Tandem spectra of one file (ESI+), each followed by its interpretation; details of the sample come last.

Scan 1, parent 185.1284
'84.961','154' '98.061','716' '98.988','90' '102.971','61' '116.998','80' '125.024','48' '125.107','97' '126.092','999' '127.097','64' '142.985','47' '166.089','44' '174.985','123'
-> [M+H]+ of C9H16N2O2, probably N-[3-(2-oxopyrrolidin-1-yl)propyl]acetamide, CC(=O)NCCCN1CCCC1=O. (p = 0.74). RT = 36 s.
Structure candidates for C9H16N2O2 [M+H]+, most likely first: N-[3-(2-oxopyrrolidin-1-yl)propyl]acetamide, CC(=O)NCCCN1CCCC1=O, p=74%; other, p=26%

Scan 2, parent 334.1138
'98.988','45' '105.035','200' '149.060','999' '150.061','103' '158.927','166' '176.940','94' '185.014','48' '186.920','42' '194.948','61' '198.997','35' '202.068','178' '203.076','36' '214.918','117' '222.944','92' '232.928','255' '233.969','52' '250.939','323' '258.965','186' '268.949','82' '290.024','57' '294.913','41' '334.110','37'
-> Ion formula probably C12H17N5NaO5+. This scan alone may not settle the call. RT = 44 s

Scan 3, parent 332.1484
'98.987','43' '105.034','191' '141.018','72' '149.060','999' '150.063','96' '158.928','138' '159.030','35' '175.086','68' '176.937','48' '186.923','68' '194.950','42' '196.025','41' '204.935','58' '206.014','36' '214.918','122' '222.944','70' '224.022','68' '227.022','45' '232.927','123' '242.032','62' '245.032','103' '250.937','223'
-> [M+NH4]+ of C18H18O5, probably Diethylene glycol dibenzoate, O=C(OCCOCCOC(=O)c1ccccc1)c1ccccc1. Class: Benzene and substituted derivatives. (p = 0.85). RT = 62 s.
Structure candidates for C18H18O5 [M+NH4]+, most likely first: Diethylene glycol dibenzoate, O=C(OCCOCCOC(=O)c1ccccc1)c1ccccc1, p=85%; 1-(1-benzoyloxyethoxy)ethyl benzoate, CC(OC(=O)c1ccccc1)OC(C)OC(=O)c1ccccc1, p=4%; other, p=11%

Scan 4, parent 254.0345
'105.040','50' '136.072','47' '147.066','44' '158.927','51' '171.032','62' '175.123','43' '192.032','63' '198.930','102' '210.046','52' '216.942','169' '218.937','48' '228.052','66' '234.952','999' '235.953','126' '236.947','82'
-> Likely inorganic or metal-containing ion. (p = 0.80). RT = 86 s

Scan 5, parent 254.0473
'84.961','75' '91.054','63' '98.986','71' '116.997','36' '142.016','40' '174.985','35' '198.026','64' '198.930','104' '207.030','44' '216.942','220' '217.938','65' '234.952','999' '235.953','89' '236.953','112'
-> Likely inorganic or metal-containing ion. (p = 0.65). RT = 117 s

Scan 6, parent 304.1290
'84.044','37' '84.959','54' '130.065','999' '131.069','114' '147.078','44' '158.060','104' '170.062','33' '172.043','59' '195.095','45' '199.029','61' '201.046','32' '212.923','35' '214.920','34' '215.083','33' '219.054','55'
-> Ion formula probably C15H18N3O4+. This scan alone may not settle the call. (p = 0.66). RT = 146 s.
Structure candidates for C15H17N3O4 [M+H]+, most likely first: indol-3-ylacetylglutamine, NC(=O)CCC(NC(=O)Cc1c[nH]c2ccccc12)C(=O)O, p=44%; other, p=56%

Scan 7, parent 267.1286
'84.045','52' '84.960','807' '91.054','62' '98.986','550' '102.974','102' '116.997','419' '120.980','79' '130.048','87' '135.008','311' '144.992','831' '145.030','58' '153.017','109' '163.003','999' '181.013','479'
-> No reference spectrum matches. No confident formula. By mass alone: 84.045 C4H6NO+. RT = 162 s

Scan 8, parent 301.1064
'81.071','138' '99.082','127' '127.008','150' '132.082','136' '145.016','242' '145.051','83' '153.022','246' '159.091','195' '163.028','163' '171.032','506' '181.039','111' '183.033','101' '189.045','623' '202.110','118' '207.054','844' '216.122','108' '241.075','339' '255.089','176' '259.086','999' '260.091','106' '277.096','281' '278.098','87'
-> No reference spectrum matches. No confident formula. By mass alone: 159.091 C10H11N2+, 145.051 C7H5N4+. Often a marker: 159.091 (tryptophan immonium); isomers are possible. RT = 171 s

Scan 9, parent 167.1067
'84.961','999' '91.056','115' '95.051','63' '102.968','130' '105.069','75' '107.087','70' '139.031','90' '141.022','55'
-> The ion is C10H15O2+. This scan alone may not settle the call. Much of the strong signal is not assigned to this ion. RT = 172 s

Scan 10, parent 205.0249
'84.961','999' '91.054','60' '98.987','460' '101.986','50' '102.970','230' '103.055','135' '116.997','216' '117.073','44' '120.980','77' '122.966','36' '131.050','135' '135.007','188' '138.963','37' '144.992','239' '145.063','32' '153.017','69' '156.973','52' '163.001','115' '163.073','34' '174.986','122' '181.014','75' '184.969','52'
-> Likely calcium adduct ion: CaC3H9N4O4+. (p = 0.54). RT = 200 s

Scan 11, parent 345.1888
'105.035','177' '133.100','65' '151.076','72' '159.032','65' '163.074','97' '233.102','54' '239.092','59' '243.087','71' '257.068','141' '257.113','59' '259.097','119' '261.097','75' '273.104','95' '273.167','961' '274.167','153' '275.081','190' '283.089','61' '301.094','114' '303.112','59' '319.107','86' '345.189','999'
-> Ion C15H30NaO7+, likely [M+Na]+ of C15H30O7; structure open. This scan alone may not settle the call. (p = 0.91). RT = 228 s.
Structure candidates for C15H30O7 [M+Na]+, most likely first: CC(O)COC(C)COC(C)COC(C)COCCC(=O)O, p=20%; CC(O)COC(C)COC(C)COC(C)COC(C)C(=O)O (in silico), p=11%; CCCCOCCOCCOCCOCCOCCC(=O)O, p=6%; other, p=63%

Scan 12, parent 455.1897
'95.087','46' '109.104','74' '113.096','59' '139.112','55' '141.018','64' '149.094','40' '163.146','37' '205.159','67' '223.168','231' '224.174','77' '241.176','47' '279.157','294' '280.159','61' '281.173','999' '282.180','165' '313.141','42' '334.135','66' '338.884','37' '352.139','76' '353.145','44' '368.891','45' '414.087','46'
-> Ion formula probably C20H32NaO10+. This scan alone may not settle the call. (p = 0.78). RT = 240 s

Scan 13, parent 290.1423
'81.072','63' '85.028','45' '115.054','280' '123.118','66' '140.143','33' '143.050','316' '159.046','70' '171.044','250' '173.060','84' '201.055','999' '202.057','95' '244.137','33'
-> The ion is C13H24NO4S+. This scan alone may not settle the call. Much of the strong signal is not assigned to this ion. RT = 247 s

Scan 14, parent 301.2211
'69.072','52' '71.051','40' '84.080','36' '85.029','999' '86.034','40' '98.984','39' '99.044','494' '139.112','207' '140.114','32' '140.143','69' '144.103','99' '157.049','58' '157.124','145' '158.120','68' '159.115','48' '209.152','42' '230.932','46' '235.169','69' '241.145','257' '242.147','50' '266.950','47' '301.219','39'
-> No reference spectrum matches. No confident formula. By mass alone: 140.143 C9H18N+, 139.112 C9H15O+, 99.044 C5H7O2+. RT = 251 s

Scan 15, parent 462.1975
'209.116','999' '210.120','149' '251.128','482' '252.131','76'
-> Ion formula probably C20H32NO11+. This ion alone may not settle the call. (p = 0.82). RT = 284 s

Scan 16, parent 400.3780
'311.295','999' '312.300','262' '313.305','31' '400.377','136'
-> Tentatively 2-hydroxyethyl-dimethyl-(2-octadecanoyloxyethyl)azanium, CCCCCCCCCCCCCCCCCC(=O)OCC[N+](C)(C)CCO or a related isomer (C24H50NO3, [M]+). (p = 0.59). RT = 476 s.
Structure candidates for C24H50NO3 [M]+, most likely first: 2-hydroxyethyl-dimethyl-(2-octadecanoyloxyethyl)azanium, CCCCCCCCCCCCCCCCCC(=O)OCC[N+](C)(C)CCO, p=59%; other, p=41%

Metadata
Organism or sample type: Homo sapiens
Instrument: impact
Study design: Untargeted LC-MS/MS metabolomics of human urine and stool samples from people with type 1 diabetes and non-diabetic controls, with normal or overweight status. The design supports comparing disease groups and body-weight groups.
Sample: material: Urine; clinical group: type 1 diabetes; method: C18 RP-UHPLC, positive mode, Bruker Maxis Impact
Project: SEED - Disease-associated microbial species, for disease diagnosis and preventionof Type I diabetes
